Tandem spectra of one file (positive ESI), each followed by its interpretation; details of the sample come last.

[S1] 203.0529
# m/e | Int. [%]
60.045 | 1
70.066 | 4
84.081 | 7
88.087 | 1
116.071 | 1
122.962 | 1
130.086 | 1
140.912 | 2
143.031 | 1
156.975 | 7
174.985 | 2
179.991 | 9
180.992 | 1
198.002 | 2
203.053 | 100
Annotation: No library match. No confident formula. Neutral losses: C2H4O2 to 143.031. By mass alone: 60.045 C2H6NO+. RT = 15 s

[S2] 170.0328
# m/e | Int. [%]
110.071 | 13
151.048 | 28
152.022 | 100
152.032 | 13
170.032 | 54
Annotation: Tentatively Creatine, CN(CC(=O)O)C(=N)N (C4H9N3O2, [M+K]+). This ion alone may not settle the call. Estimated probability 0.55. RT = 15 s.
Peak formulas, by exact mass: 152.022: C4H7KN3O+; 170.032: precursor

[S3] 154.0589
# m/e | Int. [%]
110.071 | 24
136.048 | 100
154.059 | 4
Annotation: Tentatively Creatine, CN(CC(=O)O)C(=N)N (C4H9N3O2, [M+Na]+). This ion alone may not settle the call. Estimated probability 0.56. RT = 16 s.
Peak formulas, by exact mass: 136.048: C4H7N3NaO+; 154.059: precursor

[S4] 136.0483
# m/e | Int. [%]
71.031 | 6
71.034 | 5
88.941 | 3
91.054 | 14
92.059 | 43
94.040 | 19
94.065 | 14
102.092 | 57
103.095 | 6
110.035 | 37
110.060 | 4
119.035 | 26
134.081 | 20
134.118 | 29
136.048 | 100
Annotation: Ion formula probably C4H7N3NaO+. This ion alone may not settle the call. RT = 16 s

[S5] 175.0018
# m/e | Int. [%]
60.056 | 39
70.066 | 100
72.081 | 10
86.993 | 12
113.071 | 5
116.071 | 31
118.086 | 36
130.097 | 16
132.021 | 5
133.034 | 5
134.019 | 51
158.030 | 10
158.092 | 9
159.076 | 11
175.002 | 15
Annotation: Ion formula probably C5H4KN4O+. This ion alone may not settle the call. Much of the strong signal is not assigned to this ion. RT = 16 s

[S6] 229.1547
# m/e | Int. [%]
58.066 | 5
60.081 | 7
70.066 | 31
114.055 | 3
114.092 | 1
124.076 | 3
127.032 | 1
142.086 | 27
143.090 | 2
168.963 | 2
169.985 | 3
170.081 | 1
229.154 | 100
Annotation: Tentatively Tmap, CC(C(=O)N1CCCC1C(=O)[O-])[N+](C)(C)C (C11H21N2O3, [M]+). Estimated probability 0.70. RT = 17 s.
Chance of each structure for C11H20N2O3 [M]+: Tmap, CC(C(=O)N1CCCC1C(=O)[O-])[N+](C)(C)C: 0.70; other: 0.30
Peak formulas, by exact mass: 58.066: C3H8N+; 60.081: C3H10N+; 70.066: C4H8N+; 114.055: C5H8NO2+; 114.092: C6H12NO+; 124.076: C7H10NO+; 142.086: C7H12NO2+; 170.081: C8H12NO3+; 229.154: precursor

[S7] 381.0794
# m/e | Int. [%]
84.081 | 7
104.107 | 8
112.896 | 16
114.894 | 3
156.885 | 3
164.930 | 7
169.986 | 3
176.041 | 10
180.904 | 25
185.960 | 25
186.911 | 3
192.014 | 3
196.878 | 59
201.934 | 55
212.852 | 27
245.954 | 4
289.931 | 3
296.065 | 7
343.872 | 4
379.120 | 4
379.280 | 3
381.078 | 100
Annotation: Reads as inorganic or metal-containing ion. Estimated probability 0.80. RT = 17 s

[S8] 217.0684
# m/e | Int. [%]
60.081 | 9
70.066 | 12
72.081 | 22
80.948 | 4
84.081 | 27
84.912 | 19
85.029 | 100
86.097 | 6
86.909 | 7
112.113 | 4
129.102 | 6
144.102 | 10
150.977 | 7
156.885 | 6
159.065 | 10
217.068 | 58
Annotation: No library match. No confident formula. By mass alone: 70.066 C4H8N+. RT = 17 s

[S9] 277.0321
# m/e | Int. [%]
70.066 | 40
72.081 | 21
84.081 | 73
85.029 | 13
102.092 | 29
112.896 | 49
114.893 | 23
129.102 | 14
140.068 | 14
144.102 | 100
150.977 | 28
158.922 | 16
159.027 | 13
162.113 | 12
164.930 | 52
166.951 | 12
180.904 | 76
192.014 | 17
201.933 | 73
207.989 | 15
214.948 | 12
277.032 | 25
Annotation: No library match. No confident formula. By mass alone: 85.029 C4H5O2+, 72.081 C4H10N+, 70.066 C4H8N+. Often a marker: 70.066 (proline immonium); isomers are possible. RT = 17 s

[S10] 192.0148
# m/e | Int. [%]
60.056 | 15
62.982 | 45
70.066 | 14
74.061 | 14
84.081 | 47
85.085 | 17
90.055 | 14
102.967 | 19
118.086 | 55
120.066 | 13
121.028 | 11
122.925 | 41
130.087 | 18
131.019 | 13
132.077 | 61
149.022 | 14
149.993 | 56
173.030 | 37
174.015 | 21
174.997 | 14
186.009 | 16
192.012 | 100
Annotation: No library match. No confident formula. RT = 17 s

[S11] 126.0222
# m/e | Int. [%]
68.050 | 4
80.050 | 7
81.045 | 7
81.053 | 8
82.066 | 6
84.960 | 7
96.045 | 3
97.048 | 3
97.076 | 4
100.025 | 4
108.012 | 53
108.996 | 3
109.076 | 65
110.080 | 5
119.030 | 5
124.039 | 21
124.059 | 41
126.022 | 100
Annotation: Composition C2H8NO3S+; not identified further. RT = 18 s

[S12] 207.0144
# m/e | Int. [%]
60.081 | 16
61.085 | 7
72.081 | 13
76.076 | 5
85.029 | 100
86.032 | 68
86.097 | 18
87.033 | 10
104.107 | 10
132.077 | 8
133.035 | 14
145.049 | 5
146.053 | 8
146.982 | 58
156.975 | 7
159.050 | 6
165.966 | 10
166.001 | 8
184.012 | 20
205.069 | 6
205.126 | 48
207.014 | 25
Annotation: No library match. No confident formula. RT = 18 s

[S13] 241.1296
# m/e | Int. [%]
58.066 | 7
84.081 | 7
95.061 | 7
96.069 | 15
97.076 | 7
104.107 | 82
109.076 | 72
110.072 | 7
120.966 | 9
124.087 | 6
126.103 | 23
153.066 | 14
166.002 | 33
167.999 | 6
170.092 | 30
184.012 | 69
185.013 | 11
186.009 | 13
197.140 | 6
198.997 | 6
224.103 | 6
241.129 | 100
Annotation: [M+H]+ of C10H16N4O3, probably Anserine, Cn1cncc1CC(NC(=O)CCN)C(=O)O. Class: Peptidomimetics. Estimated probability 0.83. RT = 18 s.
Chance of each structure for C10H16N4O3 [M+H]+: Anserine, Cn1cncc1CC(NC(=O)CCN)C(=O)O: 0.83; Balenine, Cn1cnc(CC(NC(=O)CCN)C(=O)O)c1: 0.03; other: 0.14
Peak formulas, by exact mass: 58.066: C3H8N+; 84.081: C5H10N+; 95.061: C5H7N2+ (piece *Cc1cncn1C); 97.076: C5H9N2+ (piece *Cc1cncn1C); 104.107: C5H14NO+; 109.076: C6H9N2+; 110.072: C5H8N3+ histidine immonium; 124.087: C6H10N3+; 126.103: C6H12N3+; 153.066: C7H9N2O2+ (piece *C(Cc1cncn1C)C(=O)O); 170.092: C7H12N3O2+ (piece *NC(Cc1cncn1C)C(=O)O); 197.140: C9H17N4O+; 224.103: C10H14N3O3+; 241.129: precursor

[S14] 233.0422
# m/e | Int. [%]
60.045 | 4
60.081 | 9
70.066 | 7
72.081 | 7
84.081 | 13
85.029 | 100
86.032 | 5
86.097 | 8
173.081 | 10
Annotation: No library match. No confident formula. By mass alone: 85.029 C4H5O2+, 84.081 C5H10N+, 72.081 C4H10N+, 70.066 C4H8N+. Often a marker: 85.029 (the acylcarnitine marker); isomers are possible. RT = 19 s

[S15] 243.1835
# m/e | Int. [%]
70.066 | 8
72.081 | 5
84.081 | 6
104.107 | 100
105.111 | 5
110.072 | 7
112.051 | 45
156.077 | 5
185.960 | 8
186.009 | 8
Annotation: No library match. No confident formula. By mass alone: 156.077 C6H10N3O2+, 112.051 C4H6N3O+, 110.072 C5H8N3+, 104.107 C5H14NO+, 84.081 C5H10N+, 70.066 C4H8N+. Often a marker: 104.107 (choline); isomers are possible. RT = 19 s

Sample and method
Sample origin: Mus musculus
Acquired on: Q Exactive Plus
Treatment: uninfected, no treatment
Health: healthy
Strain: C3H/HeJ
Material: oesophagus
Time: 17 days after infection
Method: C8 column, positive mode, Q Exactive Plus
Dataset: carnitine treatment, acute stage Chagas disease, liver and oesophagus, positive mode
